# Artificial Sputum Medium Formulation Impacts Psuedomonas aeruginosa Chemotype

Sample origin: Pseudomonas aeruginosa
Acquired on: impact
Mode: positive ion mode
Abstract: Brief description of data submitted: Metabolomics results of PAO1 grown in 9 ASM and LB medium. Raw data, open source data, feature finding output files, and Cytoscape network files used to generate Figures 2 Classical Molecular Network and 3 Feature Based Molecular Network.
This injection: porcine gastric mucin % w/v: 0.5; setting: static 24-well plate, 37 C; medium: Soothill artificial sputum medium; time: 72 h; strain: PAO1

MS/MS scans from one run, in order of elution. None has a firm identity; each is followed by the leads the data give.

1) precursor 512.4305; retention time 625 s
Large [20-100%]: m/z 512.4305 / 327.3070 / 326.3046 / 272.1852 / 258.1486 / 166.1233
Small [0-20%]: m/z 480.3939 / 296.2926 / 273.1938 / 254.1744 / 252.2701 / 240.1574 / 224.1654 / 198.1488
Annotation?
Candidate ion formulas, none certain: C30H58NO5+ 0.50. Assuming C30H58NO5+: main product ions: 326.3046 C20H40NO2+, 272.1852 C14H26NO4+, 254.1744 C14H24NO3+, 224.1654 C13H22NO2+, 198.1488 C11H20NO2+, 166.1233 C10H16NO+. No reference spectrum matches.

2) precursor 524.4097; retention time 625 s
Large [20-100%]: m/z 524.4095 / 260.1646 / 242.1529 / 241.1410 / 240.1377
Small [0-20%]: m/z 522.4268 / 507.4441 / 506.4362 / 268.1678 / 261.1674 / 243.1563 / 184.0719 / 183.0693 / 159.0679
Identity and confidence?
Tentative composition C34H54NO3+. This scan alone may not settle the call.
Peak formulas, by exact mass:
524.4095: C34H54NO3+ precursor
268.1678: C18H22NO+
260.1646: C16H22NO2+
242.1529: C16H20NO+
240.1377: C16H18NO+

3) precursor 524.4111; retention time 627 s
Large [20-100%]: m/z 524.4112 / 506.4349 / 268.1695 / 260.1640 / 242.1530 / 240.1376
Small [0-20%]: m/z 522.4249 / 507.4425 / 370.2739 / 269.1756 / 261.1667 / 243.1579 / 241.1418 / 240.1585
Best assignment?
Tentative composition C34H54NO3+. This scan alone may not settle the call.
Peak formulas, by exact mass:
524.4112: C34H54NO3+ precursor
370.2739: C24H36NO2+
268.1695: C18H22NO+
260.1640: C16H22NO2+
242.1530: C16H20NO+
240.1585: C13H22NO3+
240.1376: C16H18NO+

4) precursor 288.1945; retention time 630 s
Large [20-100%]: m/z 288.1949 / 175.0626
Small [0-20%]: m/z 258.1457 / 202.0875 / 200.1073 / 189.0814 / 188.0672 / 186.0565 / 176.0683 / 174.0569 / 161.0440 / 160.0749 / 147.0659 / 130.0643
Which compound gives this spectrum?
Composition C18H26NO2+; not identified further. This scan alone may not settle the call.

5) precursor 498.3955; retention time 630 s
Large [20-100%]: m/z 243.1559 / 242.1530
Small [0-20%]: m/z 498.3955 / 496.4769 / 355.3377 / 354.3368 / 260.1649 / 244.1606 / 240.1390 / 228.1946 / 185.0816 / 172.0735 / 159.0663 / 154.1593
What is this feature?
Tentative composition C32H52NO3+.
Peak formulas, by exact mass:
498.3955: C32H52NO3+ precursor
260.1649: C16H22NO2+
242.1530: C16H20NO+
228.1946: C13H26NO2+

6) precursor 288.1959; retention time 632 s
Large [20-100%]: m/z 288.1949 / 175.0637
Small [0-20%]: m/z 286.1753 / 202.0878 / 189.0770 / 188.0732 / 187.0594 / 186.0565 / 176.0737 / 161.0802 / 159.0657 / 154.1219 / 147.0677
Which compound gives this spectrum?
Composition C18H26NO2+; not identified further. This scan alone may not settle the call.

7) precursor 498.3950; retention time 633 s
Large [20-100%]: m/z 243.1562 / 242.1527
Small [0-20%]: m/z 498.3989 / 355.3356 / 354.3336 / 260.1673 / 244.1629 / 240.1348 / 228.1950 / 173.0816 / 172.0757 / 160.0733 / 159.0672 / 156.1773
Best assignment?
Tentative composition C32H52NO3+.
Peak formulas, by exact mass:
498.3989: C32H52NO3+ precursor
242.1527: C16H20NO+
228.1950: C13H26NO2+
172.0757: C11H10NO+

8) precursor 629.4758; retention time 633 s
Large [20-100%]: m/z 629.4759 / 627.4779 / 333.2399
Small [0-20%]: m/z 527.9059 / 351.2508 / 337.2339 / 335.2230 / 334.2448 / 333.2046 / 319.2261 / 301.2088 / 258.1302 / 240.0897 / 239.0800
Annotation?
Formula: undetermined. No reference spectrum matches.

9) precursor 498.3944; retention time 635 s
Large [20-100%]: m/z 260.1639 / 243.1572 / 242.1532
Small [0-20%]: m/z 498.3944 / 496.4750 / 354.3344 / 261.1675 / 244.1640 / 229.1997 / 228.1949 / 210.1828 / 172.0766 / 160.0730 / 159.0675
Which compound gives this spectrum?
Likely formula C32H51NO3 ([M+H]+, ion C32H52NO3+).
Peak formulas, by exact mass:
498.3944: C32H52NO3+ precursor
354.3344: C22H44NO2+
260.1639: C16H22NO2+
242.1532: C16H20NO+
228.1949: C13H26NO2+
Candidates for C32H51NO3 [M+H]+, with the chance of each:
CCCCCCCCCCCCCCCC(=O)OCCCCCCCc1cc(=O)c2ccccc2[nH]1 (in silico) (13%)
not listed (87%)

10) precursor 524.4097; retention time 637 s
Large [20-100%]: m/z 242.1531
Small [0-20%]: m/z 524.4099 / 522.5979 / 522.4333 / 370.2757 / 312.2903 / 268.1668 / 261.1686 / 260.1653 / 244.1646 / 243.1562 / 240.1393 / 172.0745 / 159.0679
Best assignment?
Composition C34H54NO3+; not identified further. This scan alone may not settle the call.
Peak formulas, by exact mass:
524.4099: C34H54NO3+ precursor
260.1653: C16H22NO2+
242.1531: C16H20NO+

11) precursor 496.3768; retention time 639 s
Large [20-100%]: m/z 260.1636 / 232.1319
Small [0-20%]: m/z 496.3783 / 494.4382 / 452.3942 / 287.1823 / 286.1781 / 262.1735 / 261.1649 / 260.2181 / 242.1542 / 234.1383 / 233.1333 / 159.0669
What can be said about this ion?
Candidate ion formulas, none certain: C25H55NO6P+ 0.09. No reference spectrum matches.

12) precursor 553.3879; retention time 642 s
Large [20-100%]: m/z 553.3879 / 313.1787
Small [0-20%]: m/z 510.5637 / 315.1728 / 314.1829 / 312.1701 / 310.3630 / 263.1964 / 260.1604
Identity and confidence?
Likely formula C30H58O5S ([M+Na]+, ion C30H58NaO5S+).
Peak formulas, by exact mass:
553.3879: C30H58NaO5S+ precursor
313.1787: C15H30NaO3S+
263.1964: C15H28NaO2+
Candidates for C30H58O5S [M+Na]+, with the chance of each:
Didodecyl 3,3'-sulphinylbispropionate, CCCCCCCCCCCCOC(=O)CC[S+]([O-])CCC(=O)OCCCCCCCCCCCC (37%)
not listed (63%)

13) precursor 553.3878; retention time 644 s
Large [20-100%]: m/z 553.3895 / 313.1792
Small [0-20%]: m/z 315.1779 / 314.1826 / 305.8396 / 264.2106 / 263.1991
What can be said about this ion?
Likely formula C30H58O5S ([M+Na]+, ion C30H58NaO5S+).
Peak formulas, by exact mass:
553.3895: C30H58NaO5S+ precursor
313.1792: C15H30NaO3S+
Candidates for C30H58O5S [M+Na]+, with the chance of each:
Didodecyl 3,3'-sulphinylbispropionate, CCCCCCCCCCCCOC(=O)CC[S+]([O-])CCC(=O)OCCCCCCCCCCCC (37%)
not listed (63%)

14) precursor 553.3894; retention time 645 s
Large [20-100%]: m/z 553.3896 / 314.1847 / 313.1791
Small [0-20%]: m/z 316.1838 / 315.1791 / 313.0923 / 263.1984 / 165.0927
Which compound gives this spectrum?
Likely formula C30H58O5S ([M+Na]+, ion C30H58NaO5S+).
Peak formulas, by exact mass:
553.3896: C30H58NaO5S+ precursor
313.1791: C15H30NaO3S+
263.1984: C15H28NaO2+
Candidates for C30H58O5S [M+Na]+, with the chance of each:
Didodecyl 3,3'-sulphinylbispropionate, CCCCCCCCCCCCOC(=O)CC[S+]([O-])CCC(=O)OCCCCCCCCCCCC (37%)
not listed (63%)

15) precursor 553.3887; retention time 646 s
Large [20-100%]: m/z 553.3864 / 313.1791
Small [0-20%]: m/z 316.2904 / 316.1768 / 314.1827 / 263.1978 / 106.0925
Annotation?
Likely formula C30H58O5S ([M+Na]+, ion C30H58NaO5S+).
Peak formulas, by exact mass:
553.3864: C30H58NaO5S+ precursor
313.1791: C15H30NaO3S+
263.1978: C15H28NaO2+
Candidates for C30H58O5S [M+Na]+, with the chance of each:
Didodecyl 3,3'-sulphinylbispropionate, CCCCCCCCCCCCOC(=O)CC[S+]([O-])CCC(=O)OCCCCCCCCCCCC (37%)
not listed (63%)

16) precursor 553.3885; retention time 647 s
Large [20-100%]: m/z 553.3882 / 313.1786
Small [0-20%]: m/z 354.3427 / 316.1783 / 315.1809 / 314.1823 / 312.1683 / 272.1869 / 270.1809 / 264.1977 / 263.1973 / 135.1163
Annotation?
Tentative composition C30H58NaO5S+. This ion alone may not settle the call.

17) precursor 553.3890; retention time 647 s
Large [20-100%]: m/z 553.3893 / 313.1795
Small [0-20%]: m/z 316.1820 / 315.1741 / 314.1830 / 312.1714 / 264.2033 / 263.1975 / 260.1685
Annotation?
Likely formula C30H58O5S ([M+Na]+, ion C30H58NaO5S+).
Peak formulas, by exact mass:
553.3893: C30H58NaO5S+ precursor
313.1795: C15H30NaO3S+
263.1975: C15H28NaO2+
Candidates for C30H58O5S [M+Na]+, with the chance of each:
Didodecyl 3,3'-sulphinylbispropionate, CCCCCCCCCCCCOC(=O)CC[S+]([O-])CCC(=O)OCCCCCCCCCCCC (37%)
not listed (63%)

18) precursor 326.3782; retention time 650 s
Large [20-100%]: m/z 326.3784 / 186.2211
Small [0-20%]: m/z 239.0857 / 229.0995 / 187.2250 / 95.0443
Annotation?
Likely Didecyl-dimethylammonium, CCCCCCCCCC[N+](C)(C)CCCCCCCCCC or a close isomer (C22H48N, [M]+). Likely class: Organonitrogen compounds.
Peak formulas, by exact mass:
326.3784: C22H48N+ precursor
186.2211: C12H28N+
Candidates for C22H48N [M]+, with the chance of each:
Didecyl-dimethylammonium, CCCCCCCCCC[N+](C)(C)CCCCCCCCCC (71%)
not listed (29%)

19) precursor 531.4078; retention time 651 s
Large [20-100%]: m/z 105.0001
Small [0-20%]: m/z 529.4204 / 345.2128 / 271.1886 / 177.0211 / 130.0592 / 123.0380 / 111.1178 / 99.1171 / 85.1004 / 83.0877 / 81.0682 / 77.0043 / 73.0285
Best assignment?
Likely formula C30H58O5S ([M+H]+, ion C30H59O5S+). Likely class: Carboxylic acids and derivatives.
Peak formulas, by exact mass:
271.1886: C15H27O4+
177.0211: C6H9O4S+
105.0001: C3H5O2S+
99.1171: C7H15+
85.1004: C6H13+
73.0285: C3H5O2+
Candidates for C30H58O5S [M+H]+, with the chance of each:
Didodecyl 3,3'-sulphinylbispropionate, CCCCCCCCCCCCOC(=O)CC[S+]([O-])CCC(=O)OCCCCCCCCCCCC (22%)
not listed (78%)

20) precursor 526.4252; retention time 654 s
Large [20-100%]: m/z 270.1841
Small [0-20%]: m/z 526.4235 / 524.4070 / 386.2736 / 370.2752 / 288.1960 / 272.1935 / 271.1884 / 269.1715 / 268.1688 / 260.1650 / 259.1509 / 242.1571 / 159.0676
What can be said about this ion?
Likely formula C34H55NO3 ([M+H]+, ion C34H56NO3+).
Peak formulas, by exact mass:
526.4235: C34H56NO3+ precursor
270.1841: C18H24NO+
268.1688: C18H22NO+
Candidates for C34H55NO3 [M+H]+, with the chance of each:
CCCCCCCCCCCCCCCC(=O)OCCCCCCCCCc1cc(=O)c2ccccc2[nH]1 (in silico) (13%)
not listed (87%)

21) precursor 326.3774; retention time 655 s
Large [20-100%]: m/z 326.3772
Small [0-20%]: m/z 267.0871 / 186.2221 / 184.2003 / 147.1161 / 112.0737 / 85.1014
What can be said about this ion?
Tentatively Didecyl-dimethylammonium, CCCCCCCCCC[N+](C)(C)CCCCCCCCCC or a related isomer (C22H48N, [M]+). Likely class: Organonitrogen compounds.
Peak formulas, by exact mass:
326.3772: C22H48N+ precursor
186.2221: C12H28N+
85.1014: C6H13+
Candidates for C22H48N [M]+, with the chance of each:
Didecyl-dimethylammonium, CCCCCCCCCC[N+](C)(C)CCCCCCCCCC (64%)
decyl-dimethyl-(8-methylnonyl)azanium, CCCCCCCCCC[N+](C)(C)CCCCCCCC(C)C (5%)
not listed (31%)

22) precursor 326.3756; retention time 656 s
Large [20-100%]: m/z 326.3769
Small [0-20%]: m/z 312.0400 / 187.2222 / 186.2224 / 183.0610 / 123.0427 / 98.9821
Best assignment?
Tentative composition C22H48N+. This scan alone may not settle the call.

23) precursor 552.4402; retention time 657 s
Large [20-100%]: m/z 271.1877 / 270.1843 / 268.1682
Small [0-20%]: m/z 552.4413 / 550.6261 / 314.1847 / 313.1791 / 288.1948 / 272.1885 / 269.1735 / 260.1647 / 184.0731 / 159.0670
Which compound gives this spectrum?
Tentative composition C36H58NO3+.
Peak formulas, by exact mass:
552.4413: C36H58NO3+ precursor
313.1791: C20H25O3+
270.1843: C18H24NO+
268.1682: C18H22NO+

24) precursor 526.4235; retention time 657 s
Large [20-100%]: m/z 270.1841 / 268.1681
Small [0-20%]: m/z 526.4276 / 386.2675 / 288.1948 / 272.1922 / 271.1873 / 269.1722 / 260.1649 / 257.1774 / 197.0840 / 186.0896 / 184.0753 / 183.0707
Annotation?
Likely formula C34H55NO3 ([M+H]+, ion C34H56NO3+).
Peak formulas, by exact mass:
526.4276: C34H56NO3+ precursor
270.1841: C18H24NO+
268.1681: C18H22NO+
260.1649: C16H22NO2+
184.0753: C12H10NO+
Candidates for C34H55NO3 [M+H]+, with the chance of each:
CCCCCCCCCCCCCCCC(=O)OCCCCCCCCCc1cc(=O)c2ccccc2[nH]1 (in silico) (13%)
not listed (87%)

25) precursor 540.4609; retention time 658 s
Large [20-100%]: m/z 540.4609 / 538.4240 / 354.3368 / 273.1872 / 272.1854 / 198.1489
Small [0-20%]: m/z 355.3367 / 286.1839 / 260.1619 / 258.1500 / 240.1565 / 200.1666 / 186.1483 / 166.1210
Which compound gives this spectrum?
Candidate ion formulas, none certain: C32H62NO5+ 0.63. Assuming C32H62NO5+: assigned ions: 354.3368 C22H44NO2+, 272.1854 C14H26NO4+, 198.1489 C11H20NO2+, 186.1483 C10H20NO2+. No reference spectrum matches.

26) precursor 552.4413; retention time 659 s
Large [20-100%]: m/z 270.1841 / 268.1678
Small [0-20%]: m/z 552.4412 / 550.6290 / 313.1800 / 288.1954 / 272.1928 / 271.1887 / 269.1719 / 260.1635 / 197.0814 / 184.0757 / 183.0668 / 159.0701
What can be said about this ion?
Tentative composition C36H58NO3+.
Peak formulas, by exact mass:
552.4412: C36H58NO3+ precursor
313.1800: C20H25O3+
270.1841: C18H24NO+

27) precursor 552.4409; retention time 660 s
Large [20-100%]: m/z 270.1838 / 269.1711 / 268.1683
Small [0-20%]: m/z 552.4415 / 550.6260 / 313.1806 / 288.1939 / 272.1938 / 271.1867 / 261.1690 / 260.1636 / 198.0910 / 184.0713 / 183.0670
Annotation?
Tentative composition C36H58NO3+.
Peak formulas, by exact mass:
552.4415: C36H58NO3+ precursor
313.1806: C20H25O3+
288.1939: C18H26NO2+
270.1838: C18H24NO+
268.1683: C18H22NO+
260.1636: C16H22NO2+

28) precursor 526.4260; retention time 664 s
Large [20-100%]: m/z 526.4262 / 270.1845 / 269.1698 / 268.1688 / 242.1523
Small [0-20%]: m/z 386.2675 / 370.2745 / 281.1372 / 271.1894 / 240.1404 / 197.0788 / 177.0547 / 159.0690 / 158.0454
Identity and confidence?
Tentative composition C34H56NO3+. This scan alone may not settle the call.
Peak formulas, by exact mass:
526.4262: C34H56NO3+ precursor
386.2675: C24H36NO3+
370.2745: C24H36NO2+
270.1845: C18H24NO+
268.1688: C18H22NO+
177.0547: C10H9O3+

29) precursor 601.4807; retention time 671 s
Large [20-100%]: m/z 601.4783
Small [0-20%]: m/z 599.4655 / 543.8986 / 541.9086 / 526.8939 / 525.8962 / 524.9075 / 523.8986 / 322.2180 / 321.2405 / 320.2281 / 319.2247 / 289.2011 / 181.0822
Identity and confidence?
Tentative composition C38H65O5+.
